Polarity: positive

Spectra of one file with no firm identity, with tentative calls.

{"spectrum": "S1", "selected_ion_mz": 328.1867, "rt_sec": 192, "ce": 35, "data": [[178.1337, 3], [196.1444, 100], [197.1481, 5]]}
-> Likely formula C15H25N3O5 ([M+H]+, ion C15H26N3O5+).
Assigned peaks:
- 196.1444: C10H18N3O+

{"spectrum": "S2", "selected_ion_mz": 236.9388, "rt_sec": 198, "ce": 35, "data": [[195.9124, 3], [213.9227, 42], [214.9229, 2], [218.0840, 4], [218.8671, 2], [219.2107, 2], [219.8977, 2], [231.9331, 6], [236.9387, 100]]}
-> Reads as inorganic or metal-containing ion.

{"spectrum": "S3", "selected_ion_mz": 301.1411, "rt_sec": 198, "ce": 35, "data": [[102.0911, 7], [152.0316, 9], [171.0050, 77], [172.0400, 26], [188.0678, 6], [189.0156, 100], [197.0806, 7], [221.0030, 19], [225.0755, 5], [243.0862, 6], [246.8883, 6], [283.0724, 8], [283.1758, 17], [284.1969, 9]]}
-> Ion formula probably C16H22NaO4+.
Candidates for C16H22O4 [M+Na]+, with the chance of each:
- MEHP, CCCCC(CC)COC(=O)c1ccccc1C(=O)O 0.27
- Dibutyl phthalate, CCCCOC(=O)c1ccccc1C(=O)OCCCC 0.16
- 2-octan-2-yloxycarbonylbenzoic acid, CCCCCCC(C)OC(=O)c1ccccc1C(=O)O 0.06
- Octyl hydrogen phthalate, CCCCCCCCOC(=O)c1ccccc1C(=O)O 0.06
- none of these 0.45
Assigned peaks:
- 189.0156: C8H6NaO4+
- 197.0806: C10H13O4+

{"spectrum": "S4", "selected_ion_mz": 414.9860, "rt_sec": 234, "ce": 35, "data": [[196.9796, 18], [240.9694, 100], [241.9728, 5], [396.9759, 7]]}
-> Reads as inorganic or metal-containing ion.

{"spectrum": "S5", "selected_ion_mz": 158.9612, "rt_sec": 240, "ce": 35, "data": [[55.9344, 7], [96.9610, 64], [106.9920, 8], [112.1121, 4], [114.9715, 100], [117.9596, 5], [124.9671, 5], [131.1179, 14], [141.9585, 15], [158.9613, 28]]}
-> Reads as inorganic or metal-containing ion.

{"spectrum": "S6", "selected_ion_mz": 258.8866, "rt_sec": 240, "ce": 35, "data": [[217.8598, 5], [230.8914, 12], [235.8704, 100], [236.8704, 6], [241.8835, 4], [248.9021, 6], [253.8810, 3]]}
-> Reads as inorganic or metal-containing ion.

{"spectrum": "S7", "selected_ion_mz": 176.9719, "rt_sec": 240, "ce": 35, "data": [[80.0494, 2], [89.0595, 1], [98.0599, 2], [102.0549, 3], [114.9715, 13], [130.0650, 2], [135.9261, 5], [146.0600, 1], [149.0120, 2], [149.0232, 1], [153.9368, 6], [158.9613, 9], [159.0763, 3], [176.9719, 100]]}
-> [M+H]+ of CH6O6P2, probably Medronic acid, O=P(O)(O)CP(=O)(O)O.

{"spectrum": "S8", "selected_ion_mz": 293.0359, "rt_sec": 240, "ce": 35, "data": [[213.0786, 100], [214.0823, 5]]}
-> Ion formula probably C10H14ClN2O4S+.
Candidates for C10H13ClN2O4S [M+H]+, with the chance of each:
- O=S(=O)(O)Oc1cc(N2CCNCC2)ccc1Cl (in silico) 0.07
- O=S(=O)(O)Oc1ccc(N2CCNCC2)cc1Cl (in silico) 0.06
- none of these 0.87
Assigned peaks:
- 213.0786: C10H14ClN2O+ (SO3 lost)

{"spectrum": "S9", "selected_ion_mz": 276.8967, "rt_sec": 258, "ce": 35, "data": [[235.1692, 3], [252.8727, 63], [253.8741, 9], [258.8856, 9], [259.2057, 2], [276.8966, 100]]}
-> Reads as inorganic or metal-containing ion.

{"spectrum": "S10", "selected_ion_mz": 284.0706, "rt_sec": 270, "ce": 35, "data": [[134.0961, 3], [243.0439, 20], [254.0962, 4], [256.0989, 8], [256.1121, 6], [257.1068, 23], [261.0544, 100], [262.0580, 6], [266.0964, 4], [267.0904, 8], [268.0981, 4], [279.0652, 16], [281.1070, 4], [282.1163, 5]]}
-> Reads as metal adduct ion.

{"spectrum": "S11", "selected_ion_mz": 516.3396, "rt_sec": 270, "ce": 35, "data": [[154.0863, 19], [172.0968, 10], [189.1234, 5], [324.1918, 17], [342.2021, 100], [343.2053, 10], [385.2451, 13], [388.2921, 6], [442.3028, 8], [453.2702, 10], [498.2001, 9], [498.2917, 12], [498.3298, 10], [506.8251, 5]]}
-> Ion formula probably C24H46N5O7+.
Assigned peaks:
- 154.0863: C8H12NO2+
- 172.0968: C8H14NO3+
- 189.1234: C8H17N2O3+
- 324.1918: C16H26N3O4+
- 342.2021: C16H28N3O5+
- 385.2451: C18H33N4O5+
- 388.2921: C18H38N5O4+
- 442.3028: C21H40N5O5+ (C3H6O2 lost)
- 453.2702: C22H37N4O6+ (C2H9NO lost)
- 498.3298: C24H44N5O6+ (H2O lost)

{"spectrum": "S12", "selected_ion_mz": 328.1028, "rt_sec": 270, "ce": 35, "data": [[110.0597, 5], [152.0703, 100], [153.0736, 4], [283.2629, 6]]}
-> [M+H]+ of C14H17NO8; a weak lead is CC(=O)Nc1ccccc1OC1OC(C(=O)O)C(O)C(O)C1O or something close to it.
Candidates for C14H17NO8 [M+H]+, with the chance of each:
- CC(=O)Nc1ccccc1OC1OC(C(=O)O)C(O)C(O)C1O 0.53
- Acetaminophen glucuronide, CC(=O)Nc1ccc(OC2OC(C(=O)O)C(O)C(O)C2O)cc1 0.11
- CC(=O)Nc1ccc(OC(=O)C2OC(O)C(O)C(O)C2O)cc1 0.04
- none of these 0.32
Assigned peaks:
- 110.0597: C6H8NO+
- 152.0703: C8H10NO2+

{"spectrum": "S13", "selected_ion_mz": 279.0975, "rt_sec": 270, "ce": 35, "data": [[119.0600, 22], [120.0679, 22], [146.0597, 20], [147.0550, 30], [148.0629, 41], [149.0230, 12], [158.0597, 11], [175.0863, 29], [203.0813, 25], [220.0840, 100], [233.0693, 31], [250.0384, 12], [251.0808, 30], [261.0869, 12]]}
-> Ion formula probably C13H15N2O5+.
Assigned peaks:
- 119.0600: C7H7N2+
- 120.0679: C7H8N2+•
- 146.0597: C9H8NO+
- 147.0550: C8H7N2O+
- 148.0629: C8H8N2O+•
- 149.0230: C8H5O3+
- 158.0597: C10H8NO+
- 175.0863: C10H11N2O+
- 203.0813: C11H11N2O2+ (C2H4O3 lost)
- 220.0840: C11H12N2O3+•
- 261.0869: C13H13N2O4+ (H2O lost)

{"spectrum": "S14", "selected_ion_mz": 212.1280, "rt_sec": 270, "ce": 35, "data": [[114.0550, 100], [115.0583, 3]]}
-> Ion formula probably C11H18NO3+.
Assigned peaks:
- 114.0550: C5H8NO2+ (C6H10O lost)

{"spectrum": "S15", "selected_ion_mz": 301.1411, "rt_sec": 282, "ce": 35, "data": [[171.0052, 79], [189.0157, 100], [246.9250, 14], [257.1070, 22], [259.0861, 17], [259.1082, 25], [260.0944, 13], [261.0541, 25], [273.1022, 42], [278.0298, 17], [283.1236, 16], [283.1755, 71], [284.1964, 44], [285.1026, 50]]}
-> Ion formula probably C16H22NaO4+. Much of the strong signal is not assigned to this ion.

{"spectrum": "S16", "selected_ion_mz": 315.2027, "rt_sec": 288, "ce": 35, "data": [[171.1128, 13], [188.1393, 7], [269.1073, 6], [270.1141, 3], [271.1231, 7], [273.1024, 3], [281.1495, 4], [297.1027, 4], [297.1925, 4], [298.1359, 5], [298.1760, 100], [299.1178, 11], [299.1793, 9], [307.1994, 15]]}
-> Ion formula probably C14H27N4O4+.
Assigned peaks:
- 171.1128: C8H15N2O2+
- 188.1393: C8H18N3O2+
- 298.1760: C14H24N3O4+ (NH3 lost)

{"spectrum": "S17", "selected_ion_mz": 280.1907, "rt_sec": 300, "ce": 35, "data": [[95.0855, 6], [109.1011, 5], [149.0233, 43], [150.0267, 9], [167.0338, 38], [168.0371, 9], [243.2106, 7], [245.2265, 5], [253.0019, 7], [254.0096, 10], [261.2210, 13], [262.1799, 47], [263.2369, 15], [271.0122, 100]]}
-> Ion formula probably C16H26NO3+. Much of the strong signal is not assigned to this ion.

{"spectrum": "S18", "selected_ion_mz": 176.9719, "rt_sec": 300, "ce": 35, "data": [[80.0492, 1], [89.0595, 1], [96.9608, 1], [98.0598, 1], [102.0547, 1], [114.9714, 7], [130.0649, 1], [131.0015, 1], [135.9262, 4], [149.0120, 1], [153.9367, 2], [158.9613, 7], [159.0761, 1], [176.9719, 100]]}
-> [M+H]+ of CH6O6P2, probably Medronic acid, O=P(O)(O)CP(=O)(O)O.
Candidates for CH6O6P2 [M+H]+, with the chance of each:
- Medronic acid, O=P(O)(O)CP(=O)(O)O 0.74
- none of these 0.26
Assigned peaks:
- 114.9714: H5O3P2+ (CH2O3 lost)
- 158.9613: CH5O5P2+ (H2O lost)
- 176.9719: CH7O6P2+ (precursor)

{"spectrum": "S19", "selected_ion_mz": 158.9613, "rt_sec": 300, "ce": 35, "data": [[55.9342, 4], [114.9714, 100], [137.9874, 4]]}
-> Reads as inorganic or metal-containing ion.

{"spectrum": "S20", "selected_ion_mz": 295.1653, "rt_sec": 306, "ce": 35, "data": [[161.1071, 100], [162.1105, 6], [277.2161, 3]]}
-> Ion formula probably C15H23N2O4+.
Assigned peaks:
- 161.1071: C10H13N2+

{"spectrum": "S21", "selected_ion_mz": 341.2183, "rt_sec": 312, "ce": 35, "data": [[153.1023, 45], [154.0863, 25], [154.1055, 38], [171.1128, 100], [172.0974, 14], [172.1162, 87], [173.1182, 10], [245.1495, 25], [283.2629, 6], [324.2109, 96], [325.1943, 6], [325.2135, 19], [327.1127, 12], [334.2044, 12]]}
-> Ion formula probably C16H29N4O4+.

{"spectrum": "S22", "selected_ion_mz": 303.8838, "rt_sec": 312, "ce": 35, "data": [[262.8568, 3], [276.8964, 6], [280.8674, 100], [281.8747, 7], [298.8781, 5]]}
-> Reads as inorganic or metal-containing ion.

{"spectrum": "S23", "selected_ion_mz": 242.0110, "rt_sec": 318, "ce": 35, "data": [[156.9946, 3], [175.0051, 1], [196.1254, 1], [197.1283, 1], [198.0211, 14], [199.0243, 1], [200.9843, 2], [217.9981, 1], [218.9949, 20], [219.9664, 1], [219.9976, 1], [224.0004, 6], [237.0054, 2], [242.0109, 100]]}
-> Probably not a sample metabolite as such: iron adduct ion, FeC8H12NO4+.

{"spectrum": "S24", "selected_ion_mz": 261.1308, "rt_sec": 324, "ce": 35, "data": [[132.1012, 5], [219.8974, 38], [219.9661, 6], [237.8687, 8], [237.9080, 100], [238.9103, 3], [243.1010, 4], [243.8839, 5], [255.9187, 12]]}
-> Reads as inorganic or metal-containing ion.

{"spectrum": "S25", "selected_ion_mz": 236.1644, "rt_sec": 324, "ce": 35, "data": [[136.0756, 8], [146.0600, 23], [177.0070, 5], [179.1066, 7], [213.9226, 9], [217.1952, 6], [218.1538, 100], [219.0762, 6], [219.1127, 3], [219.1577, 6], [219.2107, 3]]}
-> Ion formula probably C14H22NO2+.
Assigned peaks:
- 136.0756: C8H10NO+
- 179.1066: C11H15O2+ (C3H7N lost)
- 218.1538: C14H20NO+ (H2O lost)

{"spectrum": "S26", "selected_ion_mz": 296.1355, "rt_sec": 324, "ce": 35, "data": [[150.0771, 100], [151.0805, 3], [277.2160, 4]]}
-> Ion formula probably C12H18N5O4+.
Candidates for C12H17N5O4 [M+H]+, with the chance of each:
- N(6),2'-O-dimethyladenosine, CNc1ncnc2c1ncn2C1OC(CO)C(O)C1OC 0.34
- CNc1ncnc2c1ncn2C1OC(CO)C(O)C1(C)O 0.04
- none of these 0.62
Assigned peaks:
- 150.0771: C6H8N5+

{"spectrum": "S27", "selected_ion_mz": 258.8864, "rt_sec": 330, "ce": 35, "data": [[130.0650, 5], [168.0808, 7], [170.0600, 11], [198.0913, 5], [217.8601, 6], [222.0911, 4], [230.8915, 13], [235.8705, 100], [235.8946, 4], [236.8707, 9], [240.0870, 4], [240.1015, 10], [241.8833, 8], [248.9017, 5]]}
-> Reads as inorganic or metal-containing ion.

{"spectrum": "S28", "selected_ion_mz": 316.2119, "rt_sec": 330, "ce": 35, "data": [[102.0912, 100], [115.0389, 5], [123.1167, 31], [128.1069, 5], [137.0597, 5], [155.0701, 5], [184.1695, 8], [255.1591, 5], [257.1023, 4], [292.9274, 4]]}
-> Likely formula C16H29NO5 ([M+H]+, ion C16H30NO5+).
Candidates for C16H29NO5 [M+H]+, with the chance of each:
- COC(=O)CCC(=O)OCCN1C(C)(C)CC(O)CC1(C)C 0.11
- CC1(C)CC(OC(=O)CCCC(=O)O)CC(C)(C)N1CCO (in silico) 0.03
- COC(=O)CCC(=O)OC1CC(C)(C)N(CCO)C(C)(C)C1 (in silico) 0.03
- none of these 0.83
Assigned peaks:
- 102.0912: C5H12NO+
- 115.0389: C5H7O3+
- 123.1167: C9H15+
- 128.1069: C7H14NO+
- 137.0597: C8H9O2+
- 155.0701: C8H11O3+
- 184.1695: C11H22NO+
- 255.1591: C14H23O4+ (C2H7NO lost)

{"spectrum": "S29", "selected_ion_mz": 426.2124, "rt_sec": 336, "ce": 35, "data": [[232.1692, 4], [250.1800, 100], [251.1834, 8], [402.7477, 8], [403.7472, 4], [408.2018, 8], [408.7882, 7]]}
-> Ion formula probably C21H32NO8+.
Candidates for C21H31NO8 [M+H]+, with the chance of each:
- O-Desmethyltramadol glucuronide, CN(C)CC1CCCCC1(O)c1cccc(OC2OC(C(=O)O)C(O)C(O)C2O)c1 0.16
- CNCC(c1ccc(OC2OC(C(=O)O)C(O)C(O)C2O)cc1)C1(O)CCCCC1 0.08
- none of these 0.76
Assigned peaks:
- 250.1800: C15H24NO2+
- 408.2018: C21H30NO7+ (H2O lost)
